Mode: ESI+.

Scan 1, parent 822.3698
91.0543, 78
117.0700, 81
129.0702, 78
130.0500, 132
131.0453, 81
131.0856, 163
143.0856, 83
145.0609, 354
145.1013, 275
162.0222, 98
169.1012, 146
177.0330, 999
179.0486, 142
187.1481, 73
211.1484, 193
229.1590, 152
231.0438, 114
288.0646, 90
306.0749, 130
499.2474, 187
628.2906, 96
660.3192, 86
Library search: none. No confident formula. Low-mass fragments fit 169.1012 C13H13+, 145.1013 C11H13+, 145.0609 C5H9N2O3+, 143.0856 C11H11+, 131.0856 C10H11+, 130.0500 C5H8NO3+, 129.0702 C10H9+, 117.0700 C9H9+, 91.0543 C7H7+. Retention time: 6.4 min.

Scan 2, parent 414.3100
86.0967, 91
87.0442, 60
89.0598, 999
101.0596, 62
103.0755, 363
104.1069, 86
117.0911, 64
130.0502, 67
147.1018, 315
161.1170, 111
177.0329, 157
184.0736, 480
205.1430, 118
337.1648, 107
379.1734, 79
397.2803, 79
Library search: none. No confident formula. Low-mass fragments fit 161.1170 C8H17O3+, 147.1018 C7H15O3+, 130.0502 C5H8NO3+, 117.0911 C6H13O2+, 104.1069 C5H14NO+, 103.0755 C5H11O2+, 101.0596 C5H9O2+, 89.0598 C4H9O2+, 87.0442 C4H7O2+, 86.0967 C5H12N+. Commonly read as 89.0598 (polyethylene glycol unit), though other structures fit. Retention time: 5.9 min.

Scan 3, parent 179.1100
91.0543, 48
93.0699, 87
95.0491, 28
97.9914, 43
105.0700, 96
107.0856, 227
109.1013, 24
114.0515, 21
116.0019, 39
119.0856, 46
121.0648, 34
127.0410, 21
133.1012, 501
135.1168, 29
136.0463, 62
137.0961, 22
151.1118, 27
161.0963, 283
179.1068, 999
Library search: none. No confident formula. Retention time: 4.5 min.

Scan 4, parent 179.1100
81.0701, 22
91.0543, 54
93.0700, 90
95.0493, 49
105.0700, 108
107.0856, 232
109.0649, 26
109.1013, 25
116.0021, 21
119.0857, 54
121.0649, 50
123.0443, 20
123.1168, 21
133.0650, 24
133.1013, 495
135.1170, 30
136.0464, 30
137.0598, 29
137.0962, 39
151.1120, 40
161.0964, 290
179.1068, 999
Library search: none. No confident formula. Retention time: 4.6 min.

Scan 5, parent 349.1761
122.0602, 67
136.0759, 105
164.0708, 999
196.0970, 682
Ion formula probably C18H25N2O5+. Retention time: 6.3 min.
Peaks:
- 122.0602: C7H8NO+
- 136.0759: C8H10NO+
- 164.0708: C9H10NO2+
- 196.0970: C10H14NO3+

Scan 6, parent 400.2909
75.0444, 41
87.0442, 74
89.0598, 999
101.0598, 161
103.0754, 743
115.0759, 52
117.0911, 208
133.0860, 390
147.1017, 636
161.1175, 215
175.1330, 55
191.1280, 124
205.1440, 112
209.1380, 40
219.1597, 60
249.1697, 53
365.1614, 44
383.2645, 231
Likely formula C18H38O8 ([M+NH4]+, ion C18H42NO8+). Likely class: Organooxygen compounds. Retention time: 5.3 min.
Peaks:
- 75.0444: C3H7O2+
- 87.0442: C4H7O2+
- 89.0598: C4H9O2+
- 101.0598: C5H9O2+
- 103.0754: C5H11O2+
- 115.0759: C6H11O2+
- 117.0911: C6H13O2+
- 133.0860: C6H13O3+
- 147.1017: C7H15O3+
- 161.1175: C8H17O3+
- 175.1330: C9H19O3+
- 191.1280: C9H19O4+
- 205.1440: C10H21O4+
- 209.1380: C9H21O5+
- 219.1597: C11H23O4+
- 383.2645: C18H39O8+

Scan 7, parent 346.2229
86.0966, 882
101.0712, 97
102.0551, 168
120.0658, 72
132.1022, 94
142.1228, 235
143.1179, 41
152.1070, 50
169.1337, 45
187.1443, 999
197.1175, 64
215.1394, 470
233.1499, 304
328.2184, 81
Composition C17H32NO6+; not identified further. A better scan would help confirm this. Some main peaks are unassigned, so the spectrum may be mixed. Retention time: 4.1 min.

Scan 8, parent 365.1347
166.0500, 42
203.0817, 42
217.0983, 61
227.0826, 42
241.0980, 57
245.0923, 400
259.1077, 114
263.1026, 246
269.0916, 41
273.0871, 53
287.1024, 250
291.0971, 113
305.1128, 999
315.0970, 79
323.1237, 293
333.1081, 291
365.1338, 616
Likely formula C17H20N2O7 ([M+H]+, ion C17H21N2O7+). Retention time: 4.2 min.
Peaks:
- 166.0500: C8H8NO3+
- 203.0817: C11H11N2O2+
- 217.0983: C12H13N2O2+
- 227.0826: C13H11N2O2+
- 241.0980: C14H13N2O2+
- 245.0923: C13H13N2O3+
- 259.1077: C14H15N2O3+
- 263.1026: C13H15N2O4+
- 269.0916: C15H13N2O3+
- 273.0871: C14H13N2O4+
- 287.1024: C15H15N2O4+
- 291.0971: C14H15N2O5+
- 305.1128: C15H17N2O5+
- 315.0970: C16H15N2O5+
- 323.1237: C15H19N2O6+
- 333.1081: C16H17N2O6+
- 365.1338: C17H21N2O7+ precursor

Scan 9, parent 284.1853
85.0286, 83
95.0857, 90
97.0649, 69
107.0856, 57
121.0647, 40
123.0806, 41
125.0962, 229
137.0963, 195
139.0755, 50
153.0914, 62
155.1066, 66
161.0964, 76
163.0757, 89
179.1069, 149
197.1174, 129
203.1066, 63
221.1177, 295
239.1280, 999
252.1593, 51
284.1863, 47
Ion formula probably C15H26NO4+. This ion alone may not settle the call. Retention time: 6.3 min.
Peaks:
- 85.0286: C4H5O2+
- 95.0857: C7H11+
- 97.0649: C6H9O+
- 107.0856: C8H11+
- 121.0647: C8H9O+
- 123.0806: C8H11O+
- 125.0962: C8H13O+
- 137.0963: C9H13O+
- 139.0755: C8H11O2+
- 153.0914: C9H13O2+
- 155.1066: C9H15O2+
- 179.1069: C11H15O2+
- 197.1174: C11H17O3+
- 203.1066: C13H15O2+
- 221.1177: C13H17O3+
- 239.1280: C13H19O4+
- 252.1593: C14H22NO3+
- 284.1863: C15H26NO4+ precursor

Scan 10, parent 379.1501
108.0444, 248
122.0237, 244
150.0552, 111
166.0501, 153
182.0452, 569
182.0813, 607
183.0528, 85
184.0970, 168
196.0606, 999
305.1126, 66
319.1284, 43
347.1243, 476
Likely formula C18H22N2O7 ([M+H]+, ion C18H23N2O7+). Retention time: 4.6 min.
Peaks:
- 108.0444: C6H6NO+
- 122.0237: C6H4NO2+
- 150.0552: C8H8NO2+
- 166.0501: C8H8NO3+
- 182.0452: C8H8NO4+
- 182.0813: C9H12NO3+
- 184.0970: C9H14NO3+
- 196.0606: C9H10NO4+
- 305.1126: C15H17N2O5+
- 319.1284: C16H19N2O5+
- 347.1243: C17H19N2O6+

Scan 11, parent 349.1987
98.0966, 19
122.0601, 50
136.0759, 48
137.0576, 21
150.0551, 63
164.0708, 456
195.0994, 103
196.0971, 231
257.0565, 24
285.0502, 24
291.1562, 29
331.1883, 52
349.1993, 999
Ion formula probably C18H30NaO5+. Retention time: 6.3 min.

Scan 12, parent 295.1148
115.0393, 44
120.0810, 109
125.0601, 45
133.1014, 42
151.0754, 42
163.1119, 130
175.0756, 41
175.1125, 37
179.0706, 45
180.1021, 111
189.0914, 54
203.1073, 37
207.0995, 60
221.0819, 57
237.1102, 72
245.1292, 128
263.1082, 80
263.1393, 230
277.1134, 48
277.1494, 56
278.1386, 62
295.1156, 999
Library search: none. No confident formula. Low-mass fragments fit 163.1119 C11H15O+, 133.1014 C10H13+, 125.0601 C7H9O2+, 120.0810 C8H10N+, 115.0393 C5H7O3+. Commonly read as 120.0810 (phenylalanine immonium), though other structures fit. Retention time: 4.0 min.

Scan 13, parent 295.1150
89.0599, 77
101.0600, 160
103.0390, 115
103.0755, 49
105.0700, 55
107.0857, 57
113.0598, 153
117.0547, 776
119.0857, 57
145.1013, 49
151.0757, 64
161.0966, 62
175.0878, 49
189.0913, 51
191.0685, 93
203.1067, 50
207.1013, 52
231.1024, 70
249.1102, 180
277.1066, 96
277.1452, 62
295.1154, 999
Ion formula probably C13H20NaO6+. A better scan would help confirm this. Retention time: 4.4 min.
Peaks:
- 89.0599: C4H9O2+
- 101.0600: C5H9O2+
- 103.0390: C4H7O3+
- 103.0755: C5H11O2+
- 105.0700: C8H9+
- 107.0857: C8H11+
- 113.0598: C6H9O2+
- 117.0547: C5H9O3+
- 119.0857: C9H11+
- 145.1013: C11H13+
- 151.0757: C9H11O2+
- 161.0966: C11H13O+
- 189.0913: C12H13O2+
- 191.0685: C9H12NaO3+
- 203.1067: C13H15O2+
- 207.1013: C12H15O3+
- 249.1102: C12H18NaO4+
- 295.1154: C13H20NaO6+ precursor

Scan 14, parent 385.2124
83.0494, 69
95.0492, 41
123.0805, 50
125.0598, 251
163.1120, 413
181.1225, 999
Ion formula probably C22H29N2O4+. The call may need more than this one scan. Retention time: 5.6 min.
Peaks:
- 83.0494: C5H7O+
- 95.0492: C6H7O+
- 123.0805: C8H11O+
- 125.0598: C7H9O2+
- 163.1120: C11H15O+
- 181.1225: C11H17O2+

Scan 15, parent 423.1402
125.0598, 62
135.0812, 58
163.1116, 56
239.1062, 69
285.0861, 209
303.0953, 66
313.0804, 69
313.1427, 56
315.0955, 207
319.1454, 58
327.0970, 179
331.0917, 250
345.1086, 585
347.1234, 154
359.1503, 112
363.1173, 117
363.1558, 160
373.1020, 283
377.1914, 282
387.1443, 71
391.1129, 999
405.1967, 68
Likely formula C19H22N2O9 ([M+H]+, ion C19H23N2O9+). Retention time: 5.0 min.
Peaks:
- 125.0598: C7H9O2+
- 135.0812: C9H11O+
- 163.1116: C11H15O+
- 239.1062: C16H15O2+
- 315.0955: C13H17NO8+•
- 327.0970: C17H15N2O5+
- 331.0917: C16H15N2O6+
- 345.1086: C17H17N2O6+
- 347.1234: C17H19N2O6+
- 391.1129: C18H19N2O8+

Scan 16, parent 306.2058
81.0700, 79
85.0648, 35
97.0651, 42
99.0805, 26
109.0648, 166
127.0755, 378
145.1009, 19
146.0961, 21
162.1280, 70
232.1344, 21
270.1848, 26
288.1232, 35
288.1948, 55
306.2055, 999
Ion formula probably C18H28NO3+. A better scan would help confirm this. Retention time: 4.0 min.
Peaks:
- 81.0700: C6H9+
- 85.0648: C5H9O+
- 97.0651: C6H9O+
- 99.0805: C6H11O+
- 109.0648: C7H9O+
- 127.0755: C7H11O2+
- 145.1009: C11H13+
- 146.0961: C10H12N+
- 162.1280: C11H16N+
- 232.1344: C14H18NO2+
- 270.1848: C18H24NO+
- 306.2055: C18H28NO3+ precursor

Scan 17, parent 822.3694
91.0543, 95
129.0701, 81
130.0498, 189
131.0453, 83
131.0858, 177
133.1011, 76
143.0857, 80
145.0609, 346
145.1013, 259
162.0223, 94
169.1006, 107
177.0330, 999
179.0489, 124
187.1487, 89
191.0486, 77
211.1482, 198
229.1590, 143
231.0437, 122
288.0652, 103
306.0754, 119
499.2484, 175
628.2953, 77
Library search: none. No confident formula. Low-mass fragments fit 145.1013 C11H13+, 145.0609 C5H9N2O3+, 143.0857 C11H11+, 133.1011 C10H13+, 131.0858 C10H11+, 130.0498 C5H8NO3+, 129.0701 C10H9+, 91.0543 C7H7+. Retention time: 6.2 min.

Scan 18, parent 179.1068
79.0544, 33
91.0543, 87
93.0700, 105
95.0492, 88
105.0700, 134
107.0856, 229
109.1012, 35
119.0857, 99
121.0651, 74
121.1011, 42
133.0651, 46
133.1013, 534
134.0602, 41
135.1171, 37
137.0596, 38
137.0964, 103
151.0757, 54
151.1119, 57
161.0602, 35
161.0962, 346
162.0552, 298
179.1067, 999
Likely formula C11H14O2 ([M+H]+, ion C11H15O2+). Retention time: 4.7 min.
Peaks:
- 79.0544: C6H7+
- 91.0543: C7H7+
- 93.0700: C7H9+
- 95.0492: C6H7O+
- 105.0700: C8H9+
- 107.0856: C8H11+
- 109.1012: C8H13+
- 119.0857: C9H11+
- 121.0651: C8H9O+
- 121.1011: C9H13+
- 133.0651: C9H9O+
- 133.1013: C10H13+
- 135.1171: C10H15+
- 137.0596: C8H9O2+
- 137.0964: C9H13O+
- 151.0757: C9H11O2+
- 151.1119: C10H15O+
- 161.0962: C11H13O+
- 179.1067: C11H15O2+ precursor
Structure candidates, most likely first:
- Loliolide, CC1(C)CC(O)CC2(C)OC(=O)C=C12 as [M+H-H2O]+: 19%
- 4a,7-dimethyl-6,8a-dihydro-5H-chromen-2-one, CC1=CC2OC(=O)C=CC2(C)CC1 as [M+H]+: 4%
- not listed: 77%

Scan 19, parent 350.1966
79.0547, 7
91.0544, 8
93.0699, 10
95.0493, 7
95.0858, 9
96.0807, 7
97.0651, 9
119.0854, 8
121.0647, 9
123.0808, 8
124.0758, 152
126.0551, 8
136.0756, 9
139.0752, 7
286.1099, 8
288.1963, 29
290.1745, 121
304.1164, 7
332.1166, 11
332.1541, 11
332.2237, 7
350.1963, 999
Ion formula probably C19H28NO5+. Retention time: 4.0 min.
Peaks:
- 79.0547: C6H7+
- 91.0544: C7H7+
- 93.0699: C7H9+
- 95.0493: C6H7O+
- 95.0858: C7H11+
- 96.0807: C6H10N+
- 97.0651: C6H9O+
- 119.0854: C9H11+
- 121.0647: C8H9O+
- 123.0808: C8H11O+
- 124.0758: C7H10NO+
- 126.0551: C6H8NO2+
- 136.0756: C8H10NO+
- 139.0752: C8H11O2+
- 288.1963: C18H26NO2+
- 290.1745: C17H24NO3+
- 350.1963: C19H28NO5+ precursor

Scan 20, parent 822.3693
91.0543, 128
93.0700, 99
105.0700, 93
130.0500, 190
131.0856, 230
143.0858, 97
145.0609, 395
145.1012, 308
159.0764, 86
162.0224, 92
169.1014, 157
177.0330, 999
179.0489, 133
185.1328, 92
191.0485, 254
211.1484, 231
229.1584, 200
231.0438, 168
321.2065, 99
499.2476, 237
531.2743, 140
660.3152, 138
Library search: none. No confident formula. Mass differences fit C6H10O5 to 660.3152. Low-mass fragments fit 169.1014 C13H13+, 159.0764 C6H11N2O3+, 145.1012 C11H13+, 145.0609 C5H9N2O3+, 143.0858 C11H11+, 131.0856 C10H11+, 130.0500 C5H8NO3+, 105.0700 C8H9+, 93.0700 C7H9+, 91.0543 C7H7+. Retention time: 6.0 min.

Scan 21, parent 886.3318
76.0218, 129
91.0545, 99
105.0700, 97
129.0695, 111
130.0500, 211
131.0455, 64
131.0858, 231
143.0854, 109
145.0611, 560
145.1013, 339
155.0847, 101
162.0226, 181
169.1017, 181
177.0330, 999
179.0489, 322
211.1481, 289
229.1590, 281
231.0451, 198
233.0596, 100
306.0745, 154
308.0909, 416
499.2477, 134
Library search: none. No confident formula. Low-mass fragments fit 169.1017 C13H13+, 145.1013 C11H13+, 145.0611 C5H9N2O3+, 143.0854 C11H11+, 131.0858 C10H11+, 130.0500 C5H8NO3+, 129.0695 C10H9+, 105.0700 C8H9+, 91.0545 C7H7+. Retention time: 6.2 min.

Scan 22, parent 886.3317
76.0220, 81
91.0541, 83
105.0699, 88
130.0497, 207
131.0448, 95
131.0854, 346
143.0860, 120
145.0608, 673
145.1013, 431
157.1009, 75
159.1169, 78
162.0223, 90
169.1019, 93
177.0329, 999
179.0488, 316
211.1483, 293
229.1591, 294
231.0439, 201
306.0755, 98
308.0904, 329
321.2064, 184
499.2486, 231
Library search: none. No confident formula. Low-mass fragments fit 169.1019 C13H13+, 159.1169 C12H15+, 157.1009 C12H13+, 145.1013 C11H13+, 145.0608 C5H9N2O3+, 143.0860 C11H11+, 131.0854 C10H11+, 130.0497 C5H8NO3+, 105.0699 C8H9+, 91.0541 C7H7+. Retention time: 5.9 min.

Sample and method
Source: Pseudo-nitzschia hasleana
MS platform: Q-Exactive
Extract: unfiltered
Material: culture dissolved organic matter
Project: Pseudonitzschia Metabolomes
Keywords: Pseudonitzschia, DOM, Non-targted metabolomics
